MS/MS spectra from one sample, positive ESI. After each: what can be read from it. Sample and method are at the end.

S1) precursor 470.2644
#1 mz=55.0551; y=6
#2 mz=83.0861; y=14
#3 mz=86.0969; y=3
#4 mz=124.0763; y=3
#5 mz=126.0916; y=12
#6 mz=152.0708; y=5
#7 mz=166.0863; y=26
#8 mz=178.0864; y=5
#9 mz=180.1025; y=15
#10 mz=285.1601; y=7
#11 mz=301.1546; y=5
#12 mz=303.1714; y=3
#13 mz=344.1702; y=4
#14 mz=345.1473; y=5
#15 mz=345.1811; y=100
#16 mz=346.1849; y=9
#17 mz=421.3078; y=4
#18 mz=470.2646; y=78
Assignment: Ion formula probably C26H36N3O5+. Possibly formed in the source. (p = 0.83). Observed at 3.6 min.
Peak assignments: 55.0551 C4H7+ | 83.0861 C6H11+ | 126.0916 C7H12NO+ | 152.0708 C8H10NO2+ | 166.0863 C9H12NO2+ | 178.0864 C10H12NO2+ | 180.1025 C10H14NO2+ | 285.1601 C17H21N2O2+ | 301.1546 C17H21N2O3+ | 345.1811 C19H25N2O4+ | 470.2646 C26H36N3O5+ (precursor)

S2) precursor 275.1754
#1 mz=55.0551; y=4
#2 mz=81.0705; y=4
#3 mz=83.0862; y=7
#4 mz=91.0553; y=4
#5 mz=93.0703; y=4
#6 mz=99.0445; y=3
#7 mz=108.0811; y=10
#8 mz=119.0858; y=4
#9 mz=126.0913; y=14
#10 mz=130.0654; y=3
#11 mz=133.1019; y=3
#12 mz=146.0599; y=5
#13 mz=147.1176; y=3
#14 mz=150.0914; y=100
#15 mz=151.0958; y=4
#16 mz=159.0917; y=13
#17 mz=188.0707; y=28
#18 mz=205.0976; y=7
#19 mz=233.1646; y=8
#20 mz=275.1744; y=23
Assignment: Ion formula probably C16H23N2O2+. (p = 0.73). Observed at 3.6 min.
Peak assignments: 55.0551 C4H7+ | 83.0862 C6H11+ | 93.0703 C7H9+ | 108.0811 C7H10N+ | 126.0913 C7H12NO+ | 146.0599 C9H8NO+ | 150.0914 C9H12NO+ | 159.0917 C10H11N2+ | 188.0707 C11H10NO2+ | 205.0976 C11H13N2O2+ | 233.1646 C14H21N2O+ | 275.1744 C16H23N2O2+ (precursor)

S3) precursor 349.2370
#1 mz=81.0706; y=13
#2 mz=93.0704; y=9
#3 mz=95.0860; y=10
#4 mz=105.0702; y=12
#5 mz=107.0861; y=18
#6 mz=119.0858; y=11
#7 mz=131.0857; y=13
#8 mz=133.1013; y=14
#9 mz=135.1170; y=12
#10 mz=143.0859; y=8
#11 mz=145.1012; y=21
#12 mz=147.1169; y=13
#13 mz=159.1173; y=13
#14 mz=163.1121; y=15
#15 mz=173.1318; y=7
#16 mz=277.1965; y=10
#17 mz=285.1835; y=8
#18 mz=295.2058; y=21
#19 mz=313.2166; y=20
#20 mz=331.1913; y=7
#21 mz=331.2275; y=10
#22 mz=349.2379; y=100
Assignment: [M+H]+ of C21H32O4; a weak lead is Alfadolone, CC12CC(=O)C3C(CCC4CC(O)CCC43C)C1CCC2C(=O)CO or something close to it. (p = 0.66). Observed at 3.7 min.
Peak assignments: 81.0706 C6H9+ | 93.0704 C7H9+ | 95.0860 C7H11+ | 105.0702 C8H9+ | 107.0861 C8H11+ | 119.0858 C9H11+ | 131.0857 C10H11+ | 133.1013 C10H13+ | 135.1170 C10H15+ | 143.0859 C11H11+ | 145.1012 C11H13+ | 147.1169 C11H15+ | 159.1173 C12H15+ | 163.1121 C11H15O+ | 277.1965 C21H25+ | 295.2058 C21H27O+ | 313.2166 C21H29O2+ | 331.2275 C21H31O3+ | 349.2379 C21H33O4+ (precursor)
Candidates for C21H32O4 [M+H]+, with the chance of each: Alfadolone, CC12CC(=O)C3C(CCC4CC(O)CCC43C)C1CCC2C(=O)CO 29% | CC(=O)C1(O)CCC2C3CCC4CC(O)CCC4(C)C3C(=O)CC21C 20% | CC(=O)C1CCC2C3CCC4CC(O)C(O)CC4(C)C3C(=O)CC12C 7% | not listed 44%

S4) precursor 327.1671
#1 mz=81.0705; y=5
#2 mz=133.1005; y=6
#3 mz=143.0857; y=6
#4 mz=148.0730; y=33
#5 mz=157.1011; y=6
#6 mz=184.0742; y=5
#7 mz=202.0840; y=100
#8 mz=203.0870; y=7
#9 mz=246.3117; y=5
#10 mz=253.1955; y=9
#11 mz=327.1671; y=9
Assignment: Ion formula probably C17H24N2NaO3+. (p = 0.69). Observed at 3.7 min.
Peak assignments: 81.0705 C6H9+ | 133.1005 C10H13+ | 143.0857 C11H11+ | 148.0730 C7H11NNaO+ | 157.1011 C12H13+ | 184.0742 C10H11NNaO+ | 202.0840 C10H13NNaO2+ | 327.1671 C17H24N2NaO3+ (precursor)

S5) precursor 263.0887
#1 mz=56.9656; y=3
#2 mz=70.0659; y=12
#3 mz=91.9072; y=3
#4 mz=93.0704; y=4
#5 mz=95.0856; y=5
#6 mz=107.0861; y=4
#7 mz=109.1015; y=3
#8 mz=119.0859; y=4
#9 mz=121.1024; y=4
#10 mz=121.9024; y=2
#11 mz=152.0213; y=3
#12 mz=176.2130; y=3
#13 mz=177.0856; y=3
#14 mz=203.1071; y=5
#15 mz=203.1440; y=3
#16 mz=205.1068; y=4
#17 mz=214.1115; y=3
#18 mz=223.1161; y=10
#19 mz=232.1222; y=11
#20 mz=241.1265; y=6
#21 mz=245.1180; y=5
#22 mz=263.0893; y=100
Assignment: Fragments with one fitting formula: 119.0859 C9H11+, 109.1015 C8H13+, 107.0861 C8H11+, 95.0856 C7H11+, 93.0704 C7H9+. No confident formula. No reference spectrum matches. Observed at 3.8 min.

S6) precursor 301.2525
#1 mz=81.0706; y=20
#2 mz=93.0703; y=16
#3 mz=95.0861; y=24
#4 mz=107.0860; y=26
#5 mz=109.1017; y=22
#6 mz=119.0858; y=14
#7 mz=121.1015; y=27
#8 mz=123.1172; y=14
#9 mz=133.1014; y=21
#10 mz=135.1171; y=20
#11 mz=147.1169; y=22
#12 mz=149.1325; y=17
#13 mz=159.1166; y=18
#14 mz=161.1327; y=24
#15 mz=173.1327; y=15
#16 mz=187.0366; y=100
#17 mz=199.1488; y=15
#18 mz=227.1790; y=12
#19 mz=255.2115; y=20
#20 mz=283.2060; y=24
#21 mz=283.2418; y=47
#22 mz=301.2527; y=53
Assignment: Composition C21H33O+; not identified further. Class: Steroids and steroid derivatives. (p = 0.99). Observed at 3.8 min.
Peak assignments: 81.0706 C6H9+ | 93.0703 C7H9+ | 95.0861 C7H11+ | 107.0860 C8H11+ | 109.1017 C8H13+ | 119.0858 C9H11+ | 121.1015 C9H13+ | 123.1172 C9H15+ | 133.1014 C10H13+ | 135.1171 C10H15+ | 147.1169 C11H15+ | 149.1325 C11H17+ | 159.1166 C12H15+ | 161.1327 C12H17+ | 173.1327 C13H17+ | 199.1488 C15H19+ | 227.1790 C17H23+ | 255.2115 C19H27+ | 283.2418 C21H31+ | 301.2527 C21H33O+ (precursor)
Candidates for C21H32O [M+H]+, with the chance of each: CCC1CCC2C3=CC=C4CC(O)CCC4(C)C3CCC12C 9% | Allylestrenol, C=CCC1(O)CCC2C3CCC4=CCCCC4C3CCC21C 6% | not listed 85%

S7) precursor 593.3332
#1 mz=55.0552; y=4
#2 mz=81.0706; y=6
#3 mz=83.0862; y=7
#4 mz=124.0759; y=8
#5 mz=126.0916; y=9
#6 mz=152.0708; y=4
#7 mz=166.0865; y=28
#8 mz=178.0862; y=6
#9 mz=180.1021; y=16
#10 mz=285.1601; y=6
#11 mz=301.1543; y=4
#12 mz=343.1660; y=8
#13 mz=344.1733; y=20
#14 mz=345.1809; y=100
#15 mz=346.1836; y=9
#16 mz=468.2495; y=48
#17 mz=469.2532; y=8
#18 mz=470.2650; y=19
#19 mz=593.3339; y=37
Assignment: Tentatively Urobilinogen, CCC1=C(C)C(Cc2[nH]c(Cc3[nH]c(CC4NC(=O)C(C)=C4CC)c(C)c3CCC(=O)O)c(CCC(=O)O)c2C)NC1=O (C33H44N4O6, [M+H]+). Class: Tetrapyrroles and derivatives. (p = 0.54). Observed at 3.8 min.
Peak assignments: 55.0552 C4H7+ | 81.0706 C6H9+ | 83.0862 C6H11+ | 124.0759 C7H10NO+ | 126.0916 C7H12NO+ | 152.0708 C8H10NO2+ | 166.0865 C9H12NO2+ | 178.0862 C10H12NO2+ | 180.1021 C10H14NO2+ | 285.1601 C17H21N2O2+ | 343.1660 C19H23N2O4+ | 344.1733 C19H24N2O4+• | 345.1809 C19H25N2O4+ | 468.2495 C26H34N3O5+ | 470.2650 C26H36N3O5+ | 593.3339 C33H45N4O6+ (precursor)
Candidates for C33H44N4O6 [M+H]+, with the chance of each: Urobilinogen, CCC1=C(C)C(Cc2[nH]c(Cc3[nH]c(CC4NC(=O)C(C)=C4CC)c(C)c3CCC(=O)O)c(CCC(=O)O)c2C)NC1=O 54% | not listed 46%

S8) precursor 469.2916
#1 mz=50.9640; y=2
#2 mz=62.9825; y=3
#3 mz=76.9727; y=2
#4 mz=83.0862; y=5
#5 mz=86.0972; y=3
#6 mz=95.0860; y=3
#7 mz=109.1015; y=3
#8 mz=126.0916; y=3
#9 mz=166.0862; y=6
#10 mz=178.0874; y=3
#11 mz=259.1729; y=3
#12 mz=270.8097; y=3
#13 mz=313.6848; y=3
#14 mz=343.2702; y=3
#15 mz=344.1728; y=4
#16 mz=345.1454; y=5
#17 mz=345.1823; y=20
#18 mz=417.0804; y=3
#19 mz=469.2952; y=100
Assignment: Fragments with one fitting formula: 126.0916 C7H12NO+, 109.1015 C8H13+, 95.0860 C7H11+, 83.0862 C6H11+. No confident formula. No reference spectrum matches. Observed at 3.8 min.

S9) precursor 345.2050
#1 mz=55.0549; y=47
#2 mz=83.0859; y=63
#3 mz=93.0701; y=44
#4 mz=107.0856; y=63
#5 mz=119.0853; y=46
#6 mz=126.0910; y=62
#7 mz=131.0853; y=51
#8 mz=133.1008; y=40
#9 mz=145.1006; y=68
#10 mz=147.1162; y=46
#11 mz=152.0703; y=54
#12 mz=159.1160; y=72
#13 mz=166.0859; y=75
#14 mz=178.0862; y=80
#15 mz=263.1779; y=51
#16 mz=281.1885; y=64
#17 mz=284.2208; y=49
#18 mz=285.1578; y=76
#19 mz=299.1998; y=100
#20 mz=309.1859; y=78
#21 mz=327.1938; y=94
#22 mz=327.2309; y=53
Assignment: Ion formula probably C21H29O4+. Observed at 3.9 min.

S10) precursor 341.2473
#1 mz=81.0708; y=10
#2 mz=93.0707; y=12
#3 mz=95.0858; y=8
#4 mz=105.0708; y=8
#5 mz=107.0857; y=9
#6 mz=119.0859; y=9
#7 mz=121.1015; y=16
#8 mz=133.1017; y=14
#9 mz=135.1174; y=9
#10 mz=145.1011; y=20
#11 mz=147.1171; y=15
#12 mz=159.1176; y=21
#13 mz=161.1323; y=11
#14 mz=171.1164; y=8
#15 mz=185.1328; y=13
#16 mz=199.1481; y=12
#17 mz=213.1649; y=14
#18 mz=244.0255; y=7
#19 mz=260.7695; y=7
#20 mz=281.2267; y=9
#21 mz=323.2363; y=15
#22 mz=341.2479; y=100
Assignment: C23H33O2+; most likely C23H36O4 as [M+H-2H2O]+. No structure assigned. Class: Steroids and steroid derivatives. (p = 0.81). Observed at 3.9 min.
Peak assignments: 81.0708 C6H9+ | 93.0707 C7H9+ | 95.0858 C7H11+ | 105.0708 C8H9+ | 107.0857 C8H11+ | 119.0859 C9H11+ | 121.1015 C9H13+ | 133.1017 C10H13+ | 135.1174 C10H15+ | 145.1011 C11H13+ | 147.1171 C11H15+ | 159.1176 C12H15+ | 161.1323 C12H17+ | 171.1164 C13H15+ | 185.1328 C14H17+ | 199.1481 C15H19+ | 213.1649 C16H21+ | 281.2267 C21H29+ | 341.2479 C23H33O2+ (precursor)
Candidates for C23H36O4 [M+H-2H2O]+, with the chance of each: CC(CC(=O)O)C1CCC2C3C=CC4CC(O)CCC4(C)C3CC(O)C12C 8% | CC(CC(=O)O)C1C=CC2C3C(O)CC4CC(O)CCC4(C)C3CCC12C (in silico) 3% | not listed 89%

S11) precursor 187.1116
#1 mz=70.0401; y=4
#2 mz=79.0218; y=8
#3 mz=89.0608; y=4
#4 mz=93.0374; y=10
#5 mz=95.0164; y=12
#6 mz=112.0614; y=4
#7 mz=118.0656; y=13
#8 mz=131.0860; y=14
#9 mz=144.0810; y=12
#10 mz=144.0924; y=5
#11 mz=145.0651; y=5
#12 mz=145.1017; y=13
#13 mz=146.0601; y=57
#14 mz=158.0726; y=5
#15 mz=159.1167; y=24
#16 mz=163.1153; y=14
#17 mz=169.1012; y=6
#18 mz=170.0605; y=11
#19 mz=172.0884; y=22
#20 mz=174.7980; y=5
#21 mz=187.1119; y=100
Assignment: Composition C13H15O+; not identified further. A better scan would help confirm this. Observed at 4.0 min.

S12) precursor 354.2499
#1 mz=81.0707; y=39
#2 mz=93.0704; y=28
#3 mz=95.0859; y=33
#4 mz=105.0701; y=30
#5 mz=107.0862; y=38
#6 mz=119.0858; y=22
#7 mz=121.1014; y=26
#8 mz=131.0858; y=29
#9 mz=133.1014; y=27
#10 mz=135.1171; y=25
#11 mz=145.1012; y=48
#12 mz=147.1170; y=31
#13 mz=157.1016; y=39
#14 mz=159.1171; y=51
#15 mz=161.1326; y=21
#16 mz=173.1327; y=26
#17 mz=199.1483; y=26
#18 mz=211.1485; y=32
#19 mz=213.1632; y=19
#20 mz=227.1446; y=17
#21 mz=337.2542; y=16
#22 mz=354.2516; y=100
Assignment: Ion formula probably C24H33O2+. What was isolated is the M+1 isotope of that ion. (p = 0.76). Observed at 4.0 min.

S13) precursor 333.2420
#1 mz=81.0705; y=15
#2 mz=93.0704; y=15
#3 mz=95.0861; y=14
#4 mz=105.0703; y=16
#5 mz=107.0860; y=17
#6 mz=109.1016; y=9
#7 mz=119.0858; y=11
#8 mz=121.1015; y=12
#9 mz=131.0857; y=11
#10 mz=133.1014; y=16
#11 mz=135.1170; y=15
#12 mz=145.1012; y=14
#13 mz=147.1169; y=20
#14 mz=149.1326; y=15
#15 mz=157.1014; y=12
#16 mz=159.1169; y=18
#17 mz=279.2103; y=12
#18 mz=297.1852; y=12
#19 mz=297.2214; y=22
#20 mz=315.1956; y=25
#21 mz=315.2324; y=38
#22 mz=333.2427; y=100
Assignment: C21H33O3+; most likely C21H32O3 as [M+H]+. No structure assigned. Class: Steroids and steroid derivatives. (p = 0.88). Observed at 4.0 min.
Peak assignments: 81.0705 C6H9+ | 93.0704 C7H9+ | 95.0861 C7H11+ | 105.0703 C8H9+ | 107.0860 C8H11+ | 109.1016 C8H13+ | 119.0858 C9H11+ | 121.1015 C9H13+ | 131.0857 C10H11+ | 133.1014 C10H13+ | 135.1170 C10H15+ | 145.1012 C11H13+ | 147.1169 C11H15+ | 149.1326 C11H17+ | 157.1014 C12H13+ | 159.1169 C12H15+ | 279.2103 C21H27+ | 297.2214 C21H29O+ | 315.2324 C21H31O2+ | 333.2427 C21H33O3+ (precursor)
Candidates for C21H32O3 [M+H]+, with the chance of each: Alfaxalone, CC(=O)C1CCC2C3CCC4CC(O)CCC4(C)C3C(=O)CC12C 30% | CC(=O)C1=CCC2C3CCC4CC(O)C(O)CC4(C)C3CCC12C 13% | 21-Hydroxypregnenolone, CC12CCC(O)CC1=CCC1C2CCC2(C)C(C(=O)CO)CCC12 12% | CC(=O)C1CCC2C3CC(O)=C4CC(O)CCC4(C)C3CCC12C 8% | not listed 37%

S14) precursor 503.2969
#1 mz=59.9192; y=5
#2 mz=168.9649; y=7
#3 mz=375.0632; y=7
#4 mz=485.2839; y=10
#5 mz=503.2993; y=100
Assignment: Ion formula probably C27H44NaO7+. Observed at 4.0 min.

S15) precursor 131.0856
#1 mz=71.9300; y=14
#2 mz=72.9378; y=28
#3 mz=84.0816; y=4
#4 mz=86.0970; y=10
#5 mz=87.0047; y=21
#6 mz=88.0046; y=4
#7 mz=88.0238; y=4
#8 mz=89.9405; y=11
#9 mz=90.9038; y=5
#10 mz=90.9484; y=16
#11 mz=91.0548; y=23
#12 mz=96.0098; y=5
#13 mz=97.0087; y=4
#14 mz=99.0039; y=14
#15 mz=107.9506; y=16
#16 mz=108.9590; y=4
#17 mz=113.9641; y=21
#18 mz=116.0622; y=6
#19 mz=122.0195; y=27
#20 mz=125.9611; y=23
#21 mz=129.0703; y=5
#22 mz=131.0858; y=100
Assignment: Fragments with one fitting formula: 129.0703 C10H9+, 91.0548 C7H7+. Possible markers: 91.0548 (benzyl or tropylium). No confident formula. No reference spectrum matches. Observed at 4.1 min.

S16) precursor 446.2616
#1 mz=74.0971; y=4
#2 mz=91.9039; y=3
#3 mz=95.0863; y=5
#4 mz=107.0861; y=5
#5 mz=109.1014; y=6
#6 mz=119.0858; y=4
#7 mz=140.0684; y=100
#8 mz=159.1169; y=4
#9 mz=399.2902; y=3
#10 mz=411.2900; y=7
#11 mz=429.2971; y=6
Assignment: Fragments with one fitting formula: 109.1014 C8H13+, 95.0863 C7H11+. No confident formula. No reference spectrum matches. Observed at 4.1 min.

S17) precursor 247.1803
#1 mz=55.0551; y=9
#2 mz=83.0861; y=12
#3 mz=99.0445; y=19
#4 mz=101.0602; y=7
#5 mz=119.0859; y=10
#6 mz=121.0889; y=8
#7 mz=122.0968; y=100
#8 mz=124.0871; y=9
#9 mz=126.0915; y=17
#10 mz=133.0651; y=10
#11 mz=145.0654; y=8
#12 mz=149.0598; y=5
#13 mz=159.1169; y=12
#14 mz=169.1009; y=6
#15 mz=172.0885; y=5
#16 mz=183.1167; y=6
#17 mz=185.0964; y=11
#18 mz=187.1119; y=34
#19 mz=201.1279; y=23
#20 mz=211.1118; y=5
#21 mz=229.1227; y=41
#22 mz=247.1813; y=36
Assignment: Composition C15H23N2O+; not identified further. A better scan would help confirm this. (p = 0.96). Observed at 4.1 min.
Peak assignments: 55.0551 C4H7+ | 83.0861 C6H11+ | 119.0859 C9H11+ | 122.0968 C8H12N+ | 126.0915 C7H12NO+ | 133.0651 C9H9O+ | 145.0654 C10H9O+ | 159.1169 C12H15+ | 169.1009 C13H13+ | 183.1167 C14H15+ | 187.1119 C13H15O+ | 201.1279 C14H17O+ | 247.1813 C15H23N2O+ (precursor)

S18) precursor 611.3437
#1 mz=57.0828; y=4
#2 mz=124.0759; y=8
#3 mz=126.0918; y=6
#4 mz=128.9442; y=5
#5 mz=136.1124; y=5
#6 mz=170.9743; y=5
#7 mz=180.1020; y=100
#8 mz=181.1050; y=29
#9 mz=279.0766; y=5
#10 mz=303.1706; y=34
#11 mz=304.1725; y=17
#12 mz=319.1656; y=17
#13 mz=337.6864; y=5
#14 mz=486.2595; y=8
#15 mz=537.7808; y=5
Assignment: C33H47N4O7+; most likely C33H46N4O7 as [M+H]+. No structure assigned. Class: Tetrapyrroles and derivatives. (p = 0.83). Observed at 4.1 min.
Peak assignments: 124.0759 C7H10NO+ | 126.0918 C7H12NO+ | 136.1124 C9H14N+ | 180.1020 C10H14NO2+ | 279.0766 C16H11N2O3+ | 303.1706 C17H23N2O3+ | 319.1656 C17H23N2O4+ | 486.2595 C26H36N3O6+

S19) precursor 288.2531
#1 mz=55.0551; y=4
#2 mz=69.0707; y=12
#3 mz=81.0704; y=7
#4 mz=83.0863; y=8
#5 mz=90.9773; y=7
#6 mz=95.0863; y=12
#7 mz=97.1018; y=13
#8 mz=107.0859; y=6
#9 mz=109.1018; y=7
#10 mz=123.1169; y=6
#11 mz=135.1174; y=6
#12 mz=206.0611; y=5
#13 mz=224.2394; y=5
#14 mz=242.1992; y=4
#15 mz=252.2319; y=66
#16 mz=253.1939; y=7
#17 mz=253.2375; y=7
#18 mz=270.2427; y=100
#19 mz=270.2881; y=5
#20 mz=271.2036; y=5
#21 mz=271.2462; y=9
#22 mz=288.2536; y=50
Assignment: Tentatively the lipid SPB 16:1;O3 (C16H33NO3, [M+H]+). (p = 0.51). Observed at 4.2 min.
Peak assignments: 55.0551 C4H7+ | 69.0707 C5H9+ | 81.0704 C6H9+ | 83.0863 C6H11+ | 95.0863 C7H11+ | 97.1018 C7H13+ | 107.0859 C8H11+ | 109.1018 C8H13+ | 123.1169 C9H15+ | 135.1174 C10H15+ | 252.2319 C16H30NO+ | 270.2427 C16H32NO2+ | 288.2536 C16H34NO3+ (precursor)

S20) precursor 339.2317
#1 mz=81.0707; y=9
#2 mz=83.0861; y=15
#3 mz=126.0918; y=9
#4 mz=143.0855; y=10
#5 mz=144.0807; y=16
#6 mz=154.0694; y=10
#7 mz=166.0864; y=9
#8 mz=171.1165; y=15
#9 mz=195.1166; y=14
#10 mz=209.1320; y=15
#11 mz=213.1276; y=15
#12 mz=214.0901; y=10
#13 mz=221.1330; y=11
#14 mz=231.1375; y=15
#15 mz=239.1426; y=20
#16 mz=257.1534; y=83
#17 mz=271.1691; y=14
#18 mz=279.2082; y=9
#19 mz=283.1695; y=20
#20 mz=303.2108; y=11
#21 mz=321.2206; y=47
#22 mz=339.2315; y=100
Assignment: Ion formula probably C23H31O2+. (p = 0.81). Observed at 4.2 min.
Peak assignments: 81.0707 C6H9+ | 83.0861 C6H11+ | 143.0855 C11H11+ | 171.1165 C13H15+ | 195.1166 C15H15+ | 209.1320 C16H17+ | 213.1276 C15H17O+ | 221.1330 C17H17+ | 231.1375 C15H19O2+ | 239.1426 C17H19O+ | 257.1534 C17H21O2+ | 271.1691 C18H23O2+ | 283.1695 C19H23O2+ | 303.2108 C23H27+ | 339.2315 C23H31O2+ (precursor)

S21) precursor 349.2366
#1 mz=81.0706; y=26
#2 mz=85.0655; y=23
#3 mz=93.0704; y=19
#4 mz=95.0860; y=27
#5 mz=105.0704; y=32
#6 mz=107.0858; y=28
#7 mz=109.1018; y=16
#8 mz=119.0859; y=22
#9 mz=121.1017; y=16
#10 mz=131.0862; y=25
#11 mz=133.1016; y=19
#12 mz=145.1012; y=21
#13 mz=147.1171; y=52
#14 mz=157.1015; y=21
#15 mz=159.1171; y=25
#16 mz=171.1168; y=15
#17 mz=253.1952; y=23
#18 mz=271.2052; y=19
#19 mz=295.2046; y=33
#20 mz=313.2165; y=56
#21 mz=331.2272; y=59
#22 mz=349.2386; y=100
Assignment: [M+H]+ of C21H32O4; a weak lead is Alfadolone, CC12CC(=O)C3C(CCC4CC(O)CCC43C)C1CCC2C(=O)CO or something close to it. (p = 0.67). Observed at 4.3 min.
Peak assignments: 81.0706 C6H9+ | 85.0655 C5H9O+ | 93.0704 C7H9+ | 95.0860 C7H11+ | 105.0704 C8H9+ | 107.0858 C8H11+ | 109.1018 C8H13+ | 119.0859 C9H11+ | 121.1017 C9H13+ | 131.0862 C10H11+ | 133.1016 C10H13+ | 145.1012 C11H13+ | 147.1171 C11H15+ | 157.1015 C12H13+ | 159.1171 C12H15+ | 171.1168 C13H15+ | 253.1952 C19H25+ | 271.2052 C19H27O+ | 313.2165 C21H29O2+ | 331.2272 C21H31O3+ | 349.2386 C21H33O4+ (precursor)
Candidates for C21H32O4 [M+H]+, with the chance of each: Alfadolone, CC12CC(=O)C3C(CCC4CC(O)CCC43C)C1CCC2C(=O)CO 23% | CC(=O)C1(O)CCC2C3CCC4CC(O)CCC4(C)C3C(=O)CC21C 20% | CC(=O)C1CCC2C3CCC4CC(O)C(O)CC4(C)C3C(=O)CC12C 7% | not listed 50%

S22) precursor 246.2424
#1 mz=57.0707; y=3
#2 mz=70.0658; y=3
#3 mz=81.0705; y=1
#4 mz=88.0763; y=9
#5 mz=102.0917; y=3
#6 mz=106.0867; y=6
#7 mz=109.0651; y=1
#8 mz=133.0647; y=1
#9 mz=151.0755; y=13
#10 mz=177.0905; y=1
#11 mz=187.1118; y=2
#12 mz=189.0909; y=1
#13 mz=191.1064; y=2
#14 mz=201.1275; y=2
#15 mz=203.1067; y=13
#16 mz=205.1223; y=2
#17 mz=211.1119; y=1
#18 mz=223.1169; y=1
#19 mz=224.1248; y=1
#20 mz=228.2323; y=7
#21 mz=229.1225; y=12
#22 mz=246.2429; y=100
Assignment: Composition C14H32NO2+; not identified further. Observed at 4.3 min.

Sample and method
Species: Rattus norvegicus
Instrument: Q Exactive
Treatment: control diet
Time: time point 4
Sleep: sleep deprivation
Extract: methanol-water methanol-water (1:1)
Material: feces
Latitude and longitude as deposited: 42.06 N, 87.67 W
Method: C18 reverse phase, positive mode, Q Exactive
Strain: Sprague Dawley
Dataset: ONR Primary - Stool and Plasma
